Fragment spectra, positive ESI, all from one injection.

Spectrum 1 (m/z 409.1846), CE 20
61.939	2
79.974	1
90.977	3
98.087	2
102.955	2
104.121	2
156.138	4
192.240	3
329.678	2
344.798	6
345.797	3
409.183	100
Tentative composition C16H34KO9+. Another ion of the same compound would help confirm this.

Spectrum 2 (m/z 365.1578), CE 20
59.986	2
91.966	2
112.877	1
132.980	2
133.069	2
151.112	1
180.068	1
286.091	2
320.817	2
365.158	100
The ion is C14H30KO8+. Another ion of the same compound would help confirm this.

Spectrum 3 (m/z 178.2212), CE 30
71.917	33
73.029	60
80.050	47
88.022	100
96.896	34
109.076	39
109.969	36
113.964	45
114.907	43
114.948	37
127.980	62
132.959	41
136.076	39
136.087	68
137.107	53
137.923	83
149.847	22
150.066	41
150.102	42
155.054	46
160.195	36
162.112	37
No annotation.

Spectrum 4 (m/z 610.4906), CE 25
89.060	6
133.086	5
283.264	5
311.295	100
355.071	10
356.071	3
Likely formula C32H64O9 ([M+NH4]+, ion C32H68NO9+). Class: Fatty Acyls.
Fragment ions: 283.264 C18H35O2+; 311.295 C20H39O2+
Candidates for C32H64O9 [M+NH4]+, with the chance of each: 46% CCCCCCCCCCCCCCCCCC(=O)OCCOCCOCCOCCOCCOCCOCCO; 54% not listed

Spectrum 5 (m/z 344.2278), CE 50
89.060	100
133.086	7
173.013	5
Tentatively heptaethylene glycol, OCCOCCOCCOCCOCCOCCOCCO (C14H30O8, [M+NH4]+). Class: Organooxygen compounds. A better scan would help confirm this.
Fragment ions: 89.060 C4H9O2+; 133.086 C6H13O3+
Candidates for C14H30O8 [M+NH4]+, with the chance of each: 66% heptaethylene glycol, OCCOCCOCCOCCOCCOCCOCCO; 34% not listed

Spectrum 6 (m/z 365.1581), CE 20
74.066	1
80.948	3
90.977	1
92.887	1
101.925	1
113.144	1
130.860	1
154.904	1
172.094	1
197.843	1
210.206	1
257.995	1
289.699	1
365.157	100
The ion is C14H30KO8+. Another ion of the same compound would help confirm this.

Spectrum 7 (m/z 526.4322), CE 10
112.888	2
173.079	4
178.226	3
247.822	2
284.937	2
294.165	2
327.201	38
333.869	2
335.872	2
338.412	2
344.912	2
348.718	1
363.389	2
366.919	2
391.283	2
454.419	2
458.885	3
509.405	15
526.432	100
Likely formula C27H56O8 ([M+NH4]+, ion C27H60NO8+). Class: Organooxygen compounds. A better scan would help confirm this.
Fragment ions: 327.201 C14H31O8+; 509.405 C27H57O8+; 526.432 precursor

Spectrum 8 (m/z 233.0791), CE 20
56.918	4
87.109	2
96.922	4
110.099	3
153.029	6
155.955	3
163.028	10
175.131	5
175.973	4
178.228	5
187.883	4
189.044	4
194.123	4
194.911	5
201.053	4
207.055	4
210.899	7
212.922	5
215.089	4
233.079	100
Mass differences fit CH4O to 201.053.

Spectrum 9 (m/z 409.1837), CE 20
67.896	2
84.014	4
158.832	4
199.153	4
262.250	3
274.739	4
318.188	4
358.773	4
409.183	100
The ion is C16H34KO9+. Another ion of the same compound would help confirm this.

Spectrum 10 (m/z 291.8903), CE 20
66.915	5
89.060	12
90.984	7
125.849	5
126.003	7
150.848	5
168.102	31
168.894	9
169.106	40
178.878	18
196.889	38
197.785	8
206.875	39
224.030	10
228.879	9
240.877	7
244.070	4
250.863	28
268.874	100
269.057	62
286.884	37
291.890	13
Reads as inorganic or metal-containing ion.

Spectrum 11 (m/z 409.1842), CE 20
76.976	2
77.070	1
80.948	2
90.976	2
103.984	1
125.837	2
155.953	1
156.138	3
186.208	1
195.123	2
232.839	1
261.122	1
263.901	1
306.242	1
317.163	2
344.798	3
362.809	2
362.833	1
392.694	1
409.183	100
The ion is C16H34KO9+. Another ion of the same compound would help confirm this.

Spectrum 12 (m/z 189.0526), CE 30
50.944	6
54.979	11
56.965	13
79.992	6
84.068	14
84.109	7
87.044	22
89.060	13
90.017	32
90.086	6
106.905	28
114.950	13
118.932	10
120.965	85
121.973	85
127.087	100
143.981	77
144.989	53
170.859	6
Fragments with one fitting formula: 89.060 C4H9O2+, 87.044 C4H7O2+.

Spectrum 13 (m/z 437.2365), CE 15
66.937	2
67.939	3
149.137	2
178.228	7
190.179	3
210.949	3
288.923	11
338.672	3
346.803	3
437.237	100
The ion is C18H38NaO10+. Another ion of the same compound would help confirm this.

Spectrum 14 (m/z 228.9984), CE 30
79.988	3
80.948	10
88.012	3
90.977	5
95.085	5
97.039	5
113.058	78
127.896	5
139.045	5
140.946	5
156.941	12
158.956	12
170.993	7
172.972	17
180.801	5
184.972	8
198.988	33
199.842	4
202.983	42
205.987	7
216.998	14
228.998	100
Reads as inorganic or metal-containing ion.

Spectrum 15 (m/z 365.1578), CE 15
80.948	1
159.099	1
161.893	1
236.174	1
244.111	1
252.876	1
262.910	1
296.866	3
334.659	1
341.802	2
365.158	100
The ion is C14H30KO8+. Another ion of the same compound would help confirm this.

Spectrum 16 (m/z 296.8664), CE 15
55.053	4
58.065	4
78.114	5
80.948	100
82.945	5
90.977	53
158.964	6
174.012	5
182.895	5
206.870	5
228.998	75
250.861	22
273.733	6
Reads as inorganic or metal-containing ion.

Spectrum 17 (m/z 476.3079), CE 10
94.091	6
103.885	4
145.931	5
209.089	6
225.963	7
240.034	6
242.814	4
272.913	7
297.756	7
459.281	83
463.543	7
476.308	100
[M+NH4]+ of C20H42O11, probably decaethylene glycol, OCCOCCOCCOCCOCCOCCOCCOCCOCCOCCO. A better scan would help confirm this.
Fragment ions: 459.281 C20H43O11+; 476.308 precursor
Candidates for C20H42O11 [M+NH4]+, with the chance of each: 71% decaethylene glycol, OCCOCCOCCOCCOCCOCCOCCOCCOCCOCCO; 29% not listed

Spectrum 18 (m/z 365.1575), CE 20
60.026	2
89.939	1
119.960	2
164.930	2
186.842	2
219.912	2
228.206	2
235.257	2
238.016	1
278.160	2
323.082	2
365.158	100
The ion is C14H30KO8+. Another ion of the same compound would help confirm this.

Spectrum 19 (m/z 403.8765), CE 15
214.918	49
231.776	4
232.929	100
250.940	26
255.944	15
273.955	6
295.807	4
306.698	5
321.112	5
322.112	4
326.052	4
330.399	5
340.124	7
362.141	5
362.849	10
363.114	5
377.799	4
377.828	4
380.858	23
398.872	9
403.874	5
Reads as inorganic or metal-containing ion.

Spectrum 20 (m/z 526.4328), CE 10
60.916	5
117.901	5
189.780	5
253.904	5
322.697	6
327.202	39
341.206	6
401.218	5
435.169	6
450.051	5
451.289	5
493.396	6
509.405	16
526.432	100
The ion is C27H60NO8+. A better scan would help confirm this.

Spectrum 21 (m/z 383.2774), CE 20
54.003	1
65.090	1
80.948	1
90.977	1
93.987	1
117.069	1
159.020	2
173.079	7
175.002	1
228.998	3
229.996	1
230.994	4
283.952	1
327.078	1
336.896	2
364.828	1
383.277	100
Tentative composition C20H40NaO5+. A better scan would help confirm this.

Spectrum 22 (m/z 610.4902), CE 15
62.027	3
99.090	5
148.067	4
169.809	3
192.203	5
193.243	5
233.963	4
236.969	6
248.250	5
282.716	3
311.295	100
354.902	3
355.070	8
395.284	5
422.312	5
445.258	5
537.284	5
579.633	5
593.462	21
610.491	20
Likely formula C32H64O9 ([M+NH4]+, ion C32H68NO9+). A better scan would help confirm this.
Fragment ions: 311.295 C20H39O2+; 422.312 C21H44NO7+; 593.462 C32H65O9+; 610.491 precursor
Candidates for C32H64O9 [M+NH4]+, with the chance of each: 38% CCCCCCCCCCCCCCCCCC(=O)OCCOCCOCCOCCOCCOCCOCCO; 62% not listed

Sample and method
Study organism: Homo sapiens
Dataset: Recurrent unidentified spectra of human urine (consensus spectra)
